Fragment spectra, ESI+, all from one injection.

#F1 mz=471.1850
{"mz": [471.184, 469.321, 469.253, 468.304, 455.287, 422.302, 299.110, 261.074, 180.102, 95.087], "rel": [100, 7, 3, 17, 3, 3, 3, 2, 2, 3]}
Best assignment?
Fragments with one fitting formula: 95.087 C7H11+. Observed at 225 s.

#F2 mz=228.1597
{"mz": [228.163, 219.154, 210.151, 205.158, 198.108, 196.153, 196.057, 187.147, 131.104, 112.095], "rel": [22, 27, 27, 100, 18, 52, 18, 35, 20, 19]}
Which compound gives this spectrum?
Ion formula probably C12H22NO3+. Much of the strong signal is not assigned to this ion. Observed at 224 s.

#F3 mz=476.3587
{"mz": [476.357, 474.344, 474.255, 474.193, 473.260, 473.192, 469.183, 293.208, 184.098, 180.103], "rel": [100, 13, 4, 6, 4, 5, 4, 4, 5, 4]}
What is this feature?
No confident match or formula. Observed at 224 s.

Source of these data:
Organism or sample type: Mus musculus
MS platform: maXis
This injection: material: cecum; treatment: Streptococcus with PIC
Dataset: CalTech murine model autism study
Keywords: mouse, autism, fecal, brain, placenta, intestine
